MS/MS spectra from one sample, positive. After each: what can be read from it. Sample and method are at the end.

{"Spectrum": 1, "Precursor": 716.5260, "mz_values": [621.4870, 599.5046, 578.5223, 577.5184, 576.5060, 575.5034, 338.2784, 337.2769, 313.2795, 307.2848, 306.2805, 265.2477, 263.2343, 239.2346, 185.0773, 184.0742, 123.1172, 109.1014, 107.0867], "intensity_values": [9, 8, 32, 84, 38, 100, 5, 7, 5, 5, 7, 5, 7, 9, 5, 51, 4, 11, 5], "ann": ["C34H70O7P+ (C5H5NO lost)", "", "", "", "", "", "", "C21H37O3+", "", "", "C20H36NO+", "", "", "", "", "C5H15NO4P+", "C9H15+", "C8H13+", "C8H11+"]}
Interpretation: The ion is C39H75NO8P+. Class: Glycerophospholipids. Estimated probability 1.00. Observed at 9.7 min.

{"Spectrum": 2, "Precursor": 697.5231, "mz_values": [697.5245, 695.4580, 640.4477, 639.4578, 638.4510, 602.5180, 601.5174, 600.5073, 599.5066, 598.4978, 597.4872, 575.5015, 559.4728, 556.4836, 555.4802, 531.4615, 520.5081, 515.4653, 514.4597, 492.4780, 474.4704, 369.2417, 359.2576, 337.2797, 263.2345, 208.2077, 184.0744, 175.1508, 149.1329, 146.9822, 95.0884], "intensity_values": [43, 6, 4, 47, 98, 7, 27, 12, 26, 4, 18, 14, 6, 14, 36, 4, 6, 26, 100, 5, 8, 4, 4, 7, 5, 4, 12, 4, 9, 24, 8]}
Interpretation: Losses from the precursor: C3H9N to 638.4510. Low-mass fragments fit 149.1329 C11H17+. No formula scored well. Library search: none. Observed at 10.3 min.

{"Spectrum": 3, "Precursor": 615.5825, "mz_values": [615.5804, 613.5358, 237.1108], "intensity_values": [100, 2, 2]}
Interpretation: Ion formula probably C38H76N2NaO2+. This scan alone may not settle the call. Observed at 11.9 min.

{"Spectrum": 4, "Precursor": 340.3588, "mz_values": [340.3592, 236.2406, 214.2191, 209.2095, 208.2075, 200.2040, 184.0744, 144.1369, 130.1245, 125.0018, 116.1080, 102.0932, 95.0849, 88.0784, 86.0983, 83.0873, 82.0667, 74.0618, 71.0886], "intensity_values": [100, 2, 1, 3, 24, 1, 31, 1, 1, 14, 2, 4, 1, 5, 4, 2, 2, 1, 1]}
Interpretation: Low-mass fragments fit 116.1080 C6H14NO+, 82.0667 C5H8N+. No formula scored well. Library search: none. Observed at 10.3 min.

{"Spectrum": 5, "Precursor": 701.6194, "mz_values": [667.6085, 666.6022, 665.5996, 601.5212, 402.3565, 401.3536, 386.3351, 385.3305, 384.3268, 367.3012, 355.3008, 184.0739, 131.0863, 105.0716], "intensity_values": [3, 17, 34, 4, 16, 53, 4, 29, 100, 4, 8, 3, 5, 4], "ann": ["", "", "C44H77N2O2+ (2 H2O lost)", "C39H69O4+ (C5H12N2 lost)", "", "", "", "", "", "C26H39O+", "C25H39O+", "", "C10H11+", ""]}
Interpretation: Ion formula probably C44H81N2O4+. Class: Fatty Acyls. Estimated probability 0.67. Observed at 9.6 min.
Structure candidates for C44H80N2O4 [M+H]+, most likely first: CCCCCCC(O)CCCCCCCCCCC(=O)NCc1cccc(CNC(=O)CCCCCCCCCCC(O)CCCCCC)c1, p=28% | CCCCCCC(O)CCCCCCCCCCC(=O)NCc1ccc(CNC(=O)CCCCCCCCCCC(O)CCCCCC)cc1, p=17% | CCCCCCCC(O)CCCCCCCCCC(=O)NCc1cccc(CNC(=O)CCCCCCCCCC(O)CCCCCCC)c1, p=3% | not listed, p=52%

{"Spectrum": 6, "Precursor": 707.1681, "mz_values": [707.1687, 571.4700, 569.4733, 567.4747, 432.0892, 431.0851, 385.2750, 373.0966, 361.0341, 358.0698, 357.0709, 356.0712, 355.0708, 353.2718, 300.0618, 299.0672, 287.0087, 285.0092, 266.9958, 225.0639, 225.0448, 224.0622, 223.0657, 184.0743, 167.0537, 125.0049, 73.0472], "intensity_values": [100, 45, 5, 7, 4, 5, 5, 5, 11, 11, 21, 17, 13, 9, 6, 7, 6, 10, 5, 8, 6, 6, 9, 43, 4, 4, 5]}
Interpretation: Reads as siloxane background ion. This scan alone may not settle the call. Estimated probability 0.93. Observed at 10.0 min.

{"Spectrum": 7, "Precursor": 520.5106, "mz_values": [254.2495, 237.2423, 236.2388, 224.2382, 208.2075], "intensity_values": [16, 18, 100, 10, 9], "ann": ["C16H32NO+", "", "C16H30N+", "C15H30N+", "C14H26N+"]}
Interpretation: A weak lead: Cer 34:1;O2, C34H67NO3, [M+H-H2O]+. Estimated probability 0.67. Observed at 11.4 min.

{"Spectrum": 8, "Precursor": 685.6235, "mz_values": [668.6168, 667.6120, 547.4730, 404.3723, 403.3704, 402.3563, 401.3544, 387.3459, 386.3434, 385.3307, 384.3281, 355.3012, 131.0858, 105.0707], "intensity_values": [10, 20, 5, 4, 20, 6, 20, 27, 100, 17, 67, 8, 4, 11], "ann": ["", "", "", "", "C26H47N2O+", "", "C26H45N2O+", "", "C26H44NO+", "", "C26H42NO+", "C25H39O+", "", "C8H9+"]}
Interpretation: Ion formula probably C44H81N2O3+. Estimated probability 0.59. Observed at 11.1 min.
Structure candidates for C44H80N2O3 [M+H]+, most likely first: CCCCCCCCCCCCCCCCCC(=O)NCc1cccc(CNC(=O)CCCCCCCCCCC(O)CCCCCC)c1, p=26% | not listed, p=74%

{"Spectrum": 9, "Precursor": 686.5563, "mz_values": [669.5502, 668.5460, 507.4978, 506.4924, 490.5020, 489.4839, 488.4812, 476.4817, 250.2553, 240.2331, 236.2374, 226.2170, 223.2255, 222.2227, 210.2243, 209.2094, 208.2072, 196.2072, 184.0738], "intensity_values": [7, 14, 11, 27, 4, 6, 13, 3, 6, 10, 6, 11, 18, 87, 10, 15, 100, 11, 11], "ann": ["", "", "", "", "", "", "", "", "C17H32N+", "C15H30NO+", "", "C14H28NO+", "", "C15H28N+", "C14H28N+", "", "C14H26N+", "C13H26N+", "C9H12O4+•"]}
Interpretation: Probably HexCer 33:1;O2, C39H75NO8, as [M+H]+. Estimated probability 0.73. Observed at 10.2 min.

{"Spectrum": 10, "Precursor": 675.6768, "mz_values": [577.5207, 576.5082, 575.5050, 340.3543, 339.3462, 338.3427, 322.3159, 321.3150, 304.3130, 303.3066, 268.2683, 254.2490, 198.1841, 184.0745, 167.1426, 163.1508, 156.1413, 155.0132, 149.1342, 142.1227, 139.1145, 135.1163, 128.1083, 123.1175, 114.0939, 111.1194, 111.0853, 100.0765, 97.1023, 95.0875], "intensity_values": [6, 10, 31, 4, 29, 100, 6, 27, 3, 14, 4, 3, 3, 18, 3, 5, 4, 3, 4, 6, 4, 4, 4, 5, 3, 4, 3, 5, 6, 7], "ann": ["", "", "", "", "", "C22H44NO+", "", "", "", "C22H39+", "", "", "", "", "", "", "", "", "", "", "", "", "C7H14NO+", "C9H15+", "", "", "", "C5H10NO+", "C7H13+", ""]}
Interpretation: A weak lead: FA 22:1 amide, C22H43NO, [2M+H]+. This ion alone may not settle the call. Estimated probability 0.74. Observed at 9.7 min.

{"Spectrum": 11, "Precursor": 806.5665, "mz_values": [806.5652, 748.5007, 747.4928, 670.4922, 669.4872, 624.5070, 623.5056, 601.5158, 386.2783, 385.2751, 354.2814, 201.1629, 184.0743, 173.1348, 159.1176, 147.1173, 146.9821, 145.1027, 133.1029, 131.0860, 119.0876, 91.0548], "intensity_values": [18, 6, 8, 31, 100, 4, 10, 4, 4, 24, 7, 4, 24, 3, 5, 5, 14, 4, 6, 7, 3, 3], "ann": ["", "C42H71NO8P+ (C4H10 lost)", "", "", "C38H70O7P+ (C8H11NO lost)", "", "", "", "", "", "", "", "C5H15NO4P+", "", "C12H15+", "C11H15+", "", "", "C10H13+", "C10H11+", "", ""]}
Interpretation: Likely formula C46H80NO8P ([M+H]+, ion C46H81NO8P+). This scan alone may not settle the call. Estimated probability 0.78. Observed at 9.8 min.

{"Spectrum": 12, "Precursor": 536.5056, "mz_values": [426.7992, 424.8095, 408.7962, 381.8032, 363.7889, 336.8023, 318.7907, 299.3073, 283.2819, 282.2812, 281.2941, 280.2659, 264.2643, 263.2560, 262.2552, 254.2494, 237.2414, 236.2381, 224.2392, 222.2210, 208.2068, 203.0527], "intensity_values": [11, 7, 7, 8, 6, 8, 9, 12, 14, 51, 12, 6, 6, 7, 16, 17, 21, 100, 18, 23, 9, 5], "ann": ["", "", "", "", "", "", "", "", "", "C18H36NO+", "", "C18H34NO+", "", "", "C18H32N+", "C16H32NO+", "", "C16H30N+", "C15H30N+", "", "C14H26N+", ""]}
Interpretation: A weak lead: Cer 34:2;O2, C34H65NO3, [M+H]+. Estimated probability 0.56. Observed at 10.8 min.

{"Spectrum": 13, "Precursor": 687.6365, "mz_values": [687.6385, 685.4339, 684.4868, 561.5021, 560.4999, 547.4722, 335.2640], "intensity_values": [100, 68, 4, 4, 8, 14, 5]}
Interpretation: The ion is C42H84N2NaO3+. This ion alone may not settle the call. Observed at 11.3 min.

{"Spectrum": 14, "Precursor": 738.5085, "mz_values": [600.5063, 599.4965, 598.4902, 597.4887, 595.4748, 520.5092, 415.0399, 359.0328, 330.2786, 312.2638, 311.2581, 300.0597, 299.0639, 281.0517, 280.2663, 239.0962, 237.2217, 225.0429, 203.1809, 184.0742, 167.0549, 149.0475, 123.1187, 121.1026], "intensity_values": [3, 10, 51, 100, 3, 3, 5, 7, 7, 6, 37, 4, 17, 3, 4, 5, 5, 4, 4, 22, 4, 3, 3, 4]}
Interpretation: The ion is C41H73NO8P+. Observed at 10.5 min.

{"Spectrum": 15, "Precursor": 509.5033, "mz_values": [509.5009, 507.3400, 327.3367, 311.3094, 310.3096, 309.3215, 300.3109, 299.3050, 284.2864, 283.2827, 282.2812, 281.2975, 272.2692, 271.2763, 256.2562, 255.2534, 254.2486, 253.2661, 243.2437, 227.2223, 226.2175, 144.0821], "intensity_values": [4, 4, 5, 5, 18, 3, 5, 15, 6, 20, 100, 18, 3, 16, 5, 21, 82, 12, 3, 3, 19, 10], "ann": ["", "", "", "C19H39N2O+ (C13H26O lost)", "", "", "", "", "", "", "C18H36NO+", "C18H37N2+", "", "C16H35N2O+", "", "", "C16H32NO+", "C16H33N2+", "", "", "C14H28NO+", ""]}
Interpretation: Tentatively N-[2-(tetradecanoylamino)ethyl]hexadecanamide, CCCCCCCCCCCCCCCC(=O)NCCNC(=O)CCCCCCCCCCCCC or a related isomer (C32H64N2O2, [M+H]+). Class: Fatty Acyls. Estimated probability 0.50. Observed at 11.2 min.
Structure candidates for C32H64N2O2 [M+H]+, most likely first: N-[2-(tetradecanoylamino)ethyl]hexadecanamide, CCCCCCCCCCCCCCCC(=O)NCCNC(=O)CCCCCCCCCCCCC, p=50% | not listed, p=50%

{"Spectrum": 16, "Precursor": 510.4895, "mz_values": [236.2383, 226.2176, 209.2104, 208.2071, 196.2071], "intensity_values": [4, 17, 16, 100, 11], "ann": ["", "C14H28NO+", "", "C14H26N+", "C13H26N+"]}
Interpretation: Probably Cer 32:1;O2, C32H63NO3, as [M+H]+. Estimated probability 0.75. Observed at 10.8 min.

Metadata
Source given for the study: food metagenome
Mass spectrometer: maXis
Run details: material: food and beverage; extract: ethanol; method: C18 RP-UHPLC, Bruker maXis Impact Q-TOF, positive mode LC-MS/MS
Project: Global Foodomics dataset 3500
